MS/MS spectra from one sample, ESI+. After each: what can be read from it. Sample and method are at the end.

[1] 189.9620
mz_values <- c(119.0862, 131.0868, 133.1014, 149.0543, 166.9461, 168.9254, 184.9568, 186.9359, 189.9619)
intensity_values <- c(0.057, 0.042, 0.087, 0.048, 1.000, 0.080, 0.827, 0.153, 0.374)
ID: Likely inorganic or metal-containing ion. RT = 3.9 min

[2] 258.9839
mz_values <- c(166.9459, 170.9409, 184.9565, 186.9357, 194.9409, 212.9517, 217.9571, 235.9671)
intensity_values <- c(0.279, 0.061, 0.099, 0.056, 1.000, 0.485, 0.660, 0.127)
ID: Likely inorganic or metal-containing ion. RT = 3.5 min

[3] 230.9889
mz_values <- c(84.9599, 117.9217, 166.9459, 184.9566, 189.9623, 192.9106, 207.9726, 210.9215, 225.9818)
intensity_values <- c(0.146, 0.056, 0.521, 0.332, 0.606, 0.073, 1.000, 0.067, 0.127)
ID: Likely inorganic or metal-containing ion. RT = 3.9 min

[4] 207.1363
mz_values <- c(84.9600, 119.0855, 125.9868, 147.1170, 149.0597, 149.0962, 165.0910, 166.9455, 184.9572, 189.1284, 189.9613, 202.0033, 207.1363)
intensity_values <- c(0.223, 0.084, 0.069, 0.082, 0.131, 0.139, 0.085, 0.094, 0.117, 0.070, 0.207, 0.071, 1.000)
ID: Best ion formula, uncertain: C11H20NaO2+. This ion alone may not settle the call. RT = 3.6 min

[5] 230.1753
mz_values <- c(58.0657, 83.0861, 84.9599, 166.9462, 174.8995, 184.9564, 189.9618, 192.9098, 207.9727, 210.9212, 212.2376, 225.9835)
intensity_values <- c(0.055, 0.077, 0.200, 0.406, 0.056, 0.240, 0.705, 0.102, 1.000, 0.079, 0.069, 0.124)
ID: Best ion formula, uncertain: C12H24NO3+. This ion alone may not settle the call. Much of the strong signal is not assigned to this ion. RT = 3.9 min

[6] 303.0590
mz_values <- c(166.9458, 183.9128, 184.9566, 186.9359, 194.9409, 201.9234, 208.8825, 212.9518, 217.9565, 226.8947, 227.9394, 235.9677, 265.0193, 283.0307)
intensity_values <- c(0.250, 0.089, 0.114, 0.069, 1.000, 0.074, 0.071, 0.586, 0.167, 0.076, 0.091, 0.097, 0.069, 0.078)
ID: Likely inorganic or metal-containing ion. RT = 3.5 min

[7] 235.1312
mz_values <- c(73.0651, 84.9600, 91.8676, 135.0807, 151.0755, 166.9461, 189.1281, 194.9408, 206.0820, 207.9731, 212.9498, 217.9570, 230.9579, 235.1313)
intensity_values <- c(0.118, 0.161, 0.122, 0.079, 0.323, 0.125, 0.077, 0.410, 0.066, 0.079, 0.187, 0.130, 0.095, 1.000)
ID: Best ion formula, uncertain: C12H20NaO3+. May be an in-source fragment. RT = 3.6 min

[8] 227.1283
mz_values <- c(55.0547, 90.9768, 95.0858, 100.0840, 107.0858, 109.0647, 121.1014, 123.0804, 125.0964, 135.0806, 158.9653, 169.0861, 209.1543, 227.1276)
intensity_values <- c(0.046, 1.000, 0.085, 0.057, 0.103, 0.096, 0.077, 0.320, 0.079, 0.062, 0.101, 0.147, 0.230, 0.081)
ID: Best ion formula, uncertain: C12H19O4+. Much of the strong signal is not assigned to this ion. RT = 3.9 min

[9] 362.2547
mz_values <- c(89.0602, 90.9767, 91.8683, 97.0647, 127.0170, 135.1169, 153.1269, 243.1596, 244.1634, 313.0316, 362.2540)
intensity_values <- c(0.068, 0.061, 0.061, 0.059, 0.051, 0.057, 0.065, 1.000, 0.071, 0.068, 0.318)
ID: Formula candidates: C18H36NO6+ (54% of fragment height). Under C18H36NO6+: peaks explained: 243.1596 C13H23O4+, 153.1269 C10H17O+, 135.1169 C10H15+, 97.0647 C6H9O+, 89.0602 C4H9O2+. RT = 3.5 min

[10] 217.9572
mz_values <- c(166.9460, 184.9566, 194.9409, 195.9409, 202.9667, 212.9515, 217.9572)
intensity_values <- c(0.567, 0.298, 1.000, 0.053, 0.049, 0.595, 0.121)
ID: Likely inorganic or metal-containing ion. RT = 3.5 min

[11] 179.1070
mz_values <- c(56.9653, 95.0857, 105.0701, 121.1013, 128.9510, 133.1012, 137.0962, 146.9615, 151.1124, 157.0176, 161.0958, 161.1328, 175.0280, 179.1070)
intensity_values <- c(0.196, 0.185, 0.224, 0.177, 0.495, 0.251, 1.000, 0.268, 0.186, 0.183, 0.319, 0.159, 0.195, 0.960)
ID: C11H15O2+; most likely C11H14O2 as [M+H]+. No structure assigned. RT = 3.7 min.
Fragment ions: 179.1070 = precursor; 161.0958 = C11H13O+; 151.1124 = C10H15O+; 137.0962 = C9H13O+; 133.1012 = C10H13+; 121.1013 = C9H13+; 105.0701 = C8H9+; 95.0857 = C7H11+

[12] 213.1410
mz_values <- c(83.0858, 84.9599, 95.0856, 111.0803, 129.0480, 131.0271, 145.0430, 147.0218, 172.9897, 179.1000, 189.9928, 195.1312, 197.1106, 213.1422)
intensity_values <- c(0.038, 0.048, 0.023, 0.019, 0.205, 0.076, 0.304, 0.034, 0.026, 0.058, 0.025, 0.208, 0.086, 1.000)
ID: Losses from the precursor: H2O to 195.1312. Fragments with one fitting formula: 95.0856 C7H11+, 83.0858 C6H11+. RT = 3.6 min

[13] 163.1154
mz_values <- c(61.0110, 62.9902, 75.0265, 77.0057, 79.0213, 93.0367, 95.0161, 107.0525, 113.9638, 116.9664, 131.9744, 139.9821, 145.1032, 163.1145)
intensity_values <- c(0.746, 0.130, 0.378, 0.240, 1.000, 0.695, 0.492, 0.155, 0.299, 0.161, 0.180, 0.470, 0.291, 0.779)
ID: C8H19OS+; most likely C8H18OS as [M+H]+. No structure assigned. RT = 3.5 min.
Fragment ions: 163.1145 = precursor; 107.0525 = C4H11OS+; 93.0367 = C3H9OS+; 79.0213 = C2H7OS+; 77.0057 = C2H5OS+; 75.0265 = C3H7S+; 62.9902 = CH3OS+; 61.0110 = C2H5S+

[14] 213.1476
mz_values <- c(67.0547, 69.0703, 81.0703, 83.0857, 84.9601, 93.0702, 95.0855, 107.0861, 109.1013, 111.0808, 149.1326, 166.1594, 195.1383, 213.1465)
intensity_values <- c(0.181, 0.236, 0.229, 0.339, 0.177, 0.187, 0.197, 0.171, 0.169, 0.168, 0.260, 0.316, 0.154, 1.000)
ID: Fragments with one fitting formula: 149.1326 C11H17+, 111.0808 C7H11O+, 109.1013 C8H13+, 107.0861 C8H11+, 95.0855 C7H11+, 93.0702 C7H9+, 83.0857 C6H11+, 81.0703 C6H9+, 69.0703 C5H9+, 67.0547 C5H7+. RT = 3.9 min

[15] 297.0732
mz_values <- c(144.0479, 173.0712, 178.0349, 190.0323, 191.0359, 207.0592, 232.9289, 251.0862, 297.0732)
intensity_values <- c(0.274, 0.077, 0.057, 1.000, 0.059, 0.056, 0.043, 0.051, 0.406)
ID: Likely OCC1CSC(C2CSC(c3ccccc3O)=N2)N1 (C13H16N2O2S2, [M+H]+). Likely class: Phenols. RT = 3.6 min.
Chance of each structure for C13H16N2O2S2 [M+H]+: OCC1CSC(C2CSC(c3ccccc3O)=N2)N1, p=77%; other, p=23%
Fragment ions: 297.0732 = precursor; 251.0862 = C12H15N2O2S+; 207.0592 = C10H11N2OS+; 190.0323 = C10H8NOS+; 178.0349 = C6H12NOS2+; 173.0712 = C10H9N2O+; 144.0479 = C6H10NOS+

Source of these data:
MS platform: Q Exactive
Method: C18 RP, positive, Q Exactive
Run type: blank
Data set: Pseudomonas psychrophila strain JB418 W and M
